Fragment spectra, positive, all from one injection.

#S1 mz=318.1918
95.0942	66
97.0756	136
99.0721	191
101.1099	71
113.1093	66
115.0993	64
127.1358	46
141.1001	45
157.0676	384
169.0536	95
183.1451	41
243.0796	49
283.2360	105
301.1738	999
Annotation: Tentative composition C15H28NO6+. A better scan would help confirm this. Much of the strong signal is not assigned to this ion. Eluted at 6.4 min.

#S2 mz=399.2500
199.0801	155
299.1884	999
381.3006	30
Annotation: Ion formula C18H40O7P+; adduct and structure open. A better scan would help confirm this. Much of the strong signal is not assigned to this ion. Eluted at 6.4 min.

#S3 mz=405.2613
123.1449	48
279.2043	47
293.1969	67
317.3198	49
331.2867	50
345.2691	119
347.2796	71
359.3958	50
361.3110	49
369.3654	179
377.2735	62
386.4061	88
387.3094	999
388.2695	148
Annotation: Tentative composition C22H38NaO5+. Another ion of the same compound would help confirm this. Eluted at 6.4 min.

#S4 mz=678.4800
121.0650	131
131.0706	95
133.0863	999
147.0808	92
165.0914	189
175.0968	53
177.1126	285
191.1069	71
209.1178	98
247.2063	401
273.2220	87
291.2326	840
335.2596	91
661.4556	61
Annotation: Tentatively CCCCCCCCCc1ccc(OCCOCCOCCOCCOCCOCCOCCOCCOCCOCCO)cc1 or a related isomer (C35H64O11, [M+NH4]+). Likely class: Phenol ethers. (p = 0.53). Eluted at 6.5 min.
Assigned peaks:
  661.4556: C35H65O11+ (NH3 lost)
  335.2596: C21H35O3+
  291.2326: C19H31O2+
  273.2220: C19H29O+
  247.2063: C17H27O+
  209.1178: C12H17O3+
  191.1069: C12H15O2+
  177.1126: C8H17O4+
  175.0968: C8H15O4+
  165.0914: C10H13O2+
  147.0808: C10H11O+
  133.0863: C6H13O3+
  131.0706: C6H11O3+
  121.0650: C8H9O+
Chance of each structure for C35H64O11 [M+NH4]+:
  CCCCCCCCCc1ccc(OCCOCCOCCOCCOCCOCCOCCOCCOCCOCCO)cc1: 34%
  CC(C)CC(C)CC(C)c1ccc(OCCOCCOCCOCCOCCOCCOCCOCCOCCOCCO)cc1: 6%
  CCC(C)CCC(CC)c1ccc(OCCOCCOCCOCCOCCOCCOCCOCCOCCOCCO)cc1: 6%
  CCCCCCC(C)(C)c1ccc(OCCOCCOCCOCCOCCOCCOCCOCCOCCOCCO)cc1: 4%
  CC(C)CCCCCCc1ccc(OCCOCCOCCOCCOCCOCCOCCOCCOCCOCCO)cc1: 3%
  something else: 47%

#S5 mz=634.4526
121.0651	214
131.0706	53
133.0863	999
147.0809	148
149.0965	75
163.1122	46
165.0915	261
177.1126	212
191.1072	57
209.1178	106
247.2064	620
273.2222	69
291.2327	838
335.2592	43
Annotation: Tentatively Nonoxynol-9, CCCCCCCCCc1ccc(OCCOCCOCCOCCOCCOCCOCCOCCOCCO)cc1 (C33H60O10, [M+NH4]+). Likely class: Phenol ethers. (p = 0.52). Eluted at 6.5 min.
Assigned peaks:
  335.2592: C21H35O3+
  291.2327: C19H31O2+
  273.2222: C19H29O+
  247.2064: C17H27O+
  209.1178: C12H17O3+
  191.1072: C12H15O2+
  177.1126: C8H17O4+
  165.0915: C10H13O2+
  163.1122: C11H15O+
  149.0965: C10H13O+
  147.0809: C10H11O+
  133.0863: C6H13O3+
  131.0706: C6H11O3+
  121.0651: C8H9O+
Chance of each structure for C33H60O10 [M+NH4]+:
  Nonoxynol-9, CCCCCCCCCc1ccc(OCCOCCOCCOCCOCCOCCOCCOCCOCCO)cc1: 52%
  CCC(C)CCC(CC)c1ccc(OCCOCCOCCOCCOCCOCCOCCOCCOCCO)cc1: 7%
  CCC(C)CC(C)(CC)c1ccc(OCCOCCOCCOCCOCCOCCOCCOCCOCCO)cc1: 6%
  CCCCCCC(C)(C)c1ccc(OCCOCCOCCOCCOCCOCCOCCOCCOCCO)cc1: 5%
  something else: 30%

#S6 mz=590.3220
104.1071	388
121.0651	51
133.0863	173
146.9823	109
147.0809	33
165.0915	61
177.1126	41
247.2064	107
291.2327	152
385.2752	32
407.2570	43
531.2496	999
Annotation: Tentatively the lipid LPC 22:6 (C30H50NO7P, [M+Na]+). (p = 0.64). Eluted at 6.6 min.
Assigned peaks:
  531.2496: C27H41NaO7P+ (C3H9N lost)
  291.2327: C19H31O2+
  247.2064: C17H27O+
  165.0915: C10H13O2+
  146.9823: C2H5NaO4P+
  121.0651: C8H9O+
  104.1071: C5H14NO+

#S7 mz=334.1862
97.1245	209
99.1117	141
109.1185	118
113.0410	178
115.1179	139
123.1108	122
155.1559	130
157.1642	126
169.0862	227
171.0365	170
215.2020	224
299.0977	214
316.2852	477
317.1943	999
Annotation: Tentative composition C15H28NO7+. A better scan would help confirm this. Eluted at 6.7 min.

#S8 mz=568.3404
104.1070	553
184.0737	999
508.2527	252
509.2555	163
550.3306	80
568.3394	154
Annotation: Tentatively the lipid LPC 22:6 (C30H50NO7P, [M+H]+). (p = 0.56). Eluted at 6.7 min.
Assigned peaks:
  568.3394: C30H51NO7P+ (precursor)
  550.3306: C30H49NO6P+ (H2O lost)
  184.0737: C5H15NO4P+
  104.1070: C5H14NO+

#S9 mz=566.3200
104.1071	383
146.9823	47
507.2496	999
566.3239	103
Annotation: Likely the lipid LPC 20:4 (C28H50NO7P, [M+Na]+). (p = 0.89). Eluted at 6.7 min.
Assigned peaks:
  566.3239: C28H50NNaO7P+ (precursor)
  507.2496: C25H41NaO7P+ (C3H9N lost)
  146.9823: C2H5NaO4P+
  104.1071: C5H14NO+

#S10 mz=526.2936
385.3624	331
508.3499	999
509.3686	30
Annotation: Tentative composition C27H45NO7P+. A better scan would help confirm this. Eluted at 6.7 min.

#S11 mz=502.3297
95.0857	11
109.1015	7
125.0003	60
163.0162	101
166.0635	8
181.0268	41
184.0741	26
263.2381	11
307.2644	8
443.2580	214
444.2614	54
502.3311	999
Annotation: Likely the lipid LPC O-18:4 (C26H48NO6P, [M+H]+). (p = 0.87). Eluted at 6.8 min.
Assigned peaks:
  502.3311: C26H49NO6P+ (precursor)
  443.2580: C23H40O6P+ (C3H9N lost)
  263.2381: C18H31O+
  184.0741: C5H15NO4P+
  181.0268: C5H10O5P+
  163.0162: C5H8O4P+
  125.0003: C2H6O4P+
  95.0857: C7H11+

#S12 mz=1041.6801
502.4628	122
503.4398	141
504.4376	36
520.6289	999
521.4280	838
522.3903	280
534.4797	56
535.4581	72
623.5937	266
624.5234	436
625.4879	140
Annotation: Tentative composition C52H101N2O14P2+. What was isolated is the M+2 isotope of that ion. Eluted at 6.9 min.

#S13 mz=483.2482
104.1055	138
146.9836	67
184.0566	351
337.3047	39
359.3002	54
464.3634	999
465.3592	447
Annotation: Tentative composition C23H41NaO7P+. Another ion of the same compound would help confirm this. Eluted at 6.9 min.

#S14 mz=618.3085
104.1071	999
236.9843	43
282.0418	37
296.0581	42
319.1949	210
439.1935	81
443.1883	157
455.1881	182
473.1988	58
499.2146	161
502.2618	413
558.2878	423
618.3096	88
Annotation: Candidate ion formulas, none certain: C33H48NO8S+ 0.23. Losses from the precursor: C2H4O2 to 558.2878. Low-mass fragments fit 104.1071 C5H14NO+. Eluted at 7.0 min.

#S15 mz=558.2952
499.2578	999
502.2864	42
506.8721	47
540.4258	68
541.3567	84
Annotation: Likely the lipid LPC 18:2 (C26H50NO7P, [M+K]+). Another ion of the same compound would help confirm this. (p = 0.79). Eluted at 7.0 min.
Assigned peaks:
  499.2578: C24H45KO6P+ (C2H5NO lost)

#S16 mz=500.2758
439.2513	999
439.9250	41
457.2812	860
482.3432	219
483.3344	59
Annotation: Ion formula C23H44NNaO7P+; adduct and structure open. A better scan would help confirm this. Eluted at 7.1 min.

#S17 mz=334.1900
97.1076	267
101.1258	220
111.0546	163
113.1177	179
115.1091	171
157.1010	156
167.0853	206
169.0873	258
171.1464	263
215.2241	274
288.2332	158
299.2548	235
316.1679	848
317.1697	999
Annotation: Low-mass fragments fit 157.1010 C12H13+, 111.0546 C5H7N2O+. Eluted at 7.1 min.

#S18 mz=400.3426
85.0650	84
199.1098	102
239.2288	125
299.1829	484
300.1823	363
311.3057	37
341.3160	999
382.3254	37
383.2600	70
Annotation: Tentative composition C23H46NO4+. Eluted at 7.3 min.

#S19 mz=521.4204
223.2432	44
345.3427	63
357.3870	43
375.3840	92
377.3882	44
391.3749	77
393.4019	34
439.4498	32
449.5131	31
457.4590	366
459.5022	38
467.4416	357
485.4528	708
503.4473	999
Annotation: Tentative composition C32H57O5+. A better scan would help confirm this. Much of the strong signal is not assigned to this ion. Eluted at 7.4 min.

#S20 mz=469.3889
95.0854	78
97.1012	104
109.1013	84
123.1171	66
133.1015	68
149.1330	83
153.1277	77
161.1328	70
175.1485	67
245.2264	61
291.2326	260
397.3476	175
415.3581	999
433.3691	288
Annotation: Ion C28H53O5+, likely [M+H]+ of C28H52O5; structure open. (p = 0.71). Eluted at 7.4 min.
Assigned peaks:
  433.3691: C28H49O3+ (2 H2O lost)
  415.3581: C28H47O2+ (3 H2O lost)
  397.3476: C28H45O+ (H8O4 lost)
  245.2264: C18H29+
  175.1485: C13H19+
  161.1328: C12H17+
  153.1277: C10H17O+
  149.1330: C11H17+
  133.1015: C10H13+
  123.1171: C9H15+
  109.1013: C8H13+
  97.1012: C7H13+
  95.0854: C7H11+

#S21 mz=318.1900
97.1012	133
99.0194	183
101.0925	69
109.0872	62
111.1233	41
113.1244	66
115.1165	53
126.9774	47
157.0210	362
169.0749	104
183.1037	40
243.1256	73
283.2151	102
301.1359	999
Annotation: Ion formula C15H28NO6+; adduct and structure open. A better scan would help confirm this. Much of the strong signal is not assigned to this ion. Eluted at 7.5 min.

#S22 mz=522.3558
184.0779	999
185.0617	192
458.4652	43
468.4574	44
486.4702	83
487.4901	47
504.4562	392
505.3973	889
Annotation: Tentative composition C26H53NO7P+. Much of the strong signal is not assigned to this ion. Eluted at 7.5 min.

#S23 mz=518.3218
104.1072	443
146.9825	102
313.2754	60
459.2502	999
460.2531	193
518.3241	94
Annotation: Likely the lipid LPC 16:0 (C24H50NO7P, [M+Na]+). (p = 0.72). Eluted at 7.5 min.
Assigned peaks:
  518.3241: C24H50NNaO7P+ (precursor)
  459.2502: C21H41NaO7P+ (C3H9N lost)
  313.2754: C19H37O3+
  146.9825: C2H5NaO4P+
  104.1072: C5H14NO+

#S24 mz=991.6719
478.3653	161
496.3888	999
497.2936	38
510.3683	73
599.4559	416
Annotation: Ion formula C48H101N2O14P2+; adduct and structure open. A better scan would help confirm this. (p = 0.96). Eluted at 7.5 min.
Assigned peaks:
  478.3653: C25H53NO5P+

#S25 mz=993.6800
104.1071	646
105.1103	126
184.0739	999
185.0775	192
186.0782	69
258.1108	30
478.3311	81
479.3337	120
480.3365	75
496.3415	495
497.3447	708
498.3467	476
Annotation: Tentative composition C48H101N2O14P2+. What was isolated is the M+2 isotope of that ion. (p = 0.71). Eluted at 7.6 min.

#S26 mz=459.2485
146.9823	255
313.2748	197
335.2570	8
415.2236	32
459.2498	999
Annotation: Tentatively C=COP(=O)(O)OCC(O)COC(=O)CCCCCCCCCCCCCCC or a related isomer (C21H41O7P, [M+Na]+). Likely class: Glycerophospholipids. (p = 0.51). Eluted at 7.6 min.
Assigned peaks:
  459.2498: C21H41NaO7P+ (precursor)
  313.2748: C19H37O3+ (C2H4NaO4P lost)
  146.9823: C2H5NaO4P+
Chance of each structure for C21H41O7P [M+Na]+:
  C=COP(=O)(O)OCC(O)COC(=O)CCCCCCCCCCCCCCC: 25%
  CCCCCCCCCCCCCCCC(=O)OCC(O)COP1(=O)OCCO1 (in silico): 10%
  something else: 65%

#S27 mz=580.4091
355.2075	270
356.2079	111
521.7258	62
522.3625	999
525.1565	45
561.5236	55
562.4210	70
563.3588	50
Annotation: Tentative composition C28H59N3O7P+. A better scan would help confirm this. Eluted at 7.8 min.

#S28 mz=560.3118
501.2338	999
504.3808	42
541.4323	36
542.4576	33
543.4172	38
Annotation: Ion formula C26H52KNO7P+; adduct and structure open. A better scan would help confirm this. Eluted at 7.8 min.

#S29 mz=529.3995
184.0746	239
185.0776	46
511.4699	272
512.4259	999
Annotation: Tentative composition C32H53N2O4+. A better scan would help confirm this. Much of the strong signal is not assigned to this ion. Eluted at 7.9 min.

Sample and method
Organism: Homo sapiens
MS platform: LTQ Velos ETD
Preparation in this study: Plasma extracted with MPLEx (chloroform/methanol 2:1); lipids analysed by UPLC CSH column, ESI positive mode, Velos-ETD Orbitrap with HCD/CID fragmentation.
Study design: Plasma lipidomics (LC-MS/MS) and metabolomics of patients with undiagnosed diseases and their family members, compared with a reference population of healthy individuals. Runs include blanks and NIST plasma and pooled QC samples across batches.
Method: LC-MS/MS lipidomics, positive mode
Material: blood plasma
Dataset: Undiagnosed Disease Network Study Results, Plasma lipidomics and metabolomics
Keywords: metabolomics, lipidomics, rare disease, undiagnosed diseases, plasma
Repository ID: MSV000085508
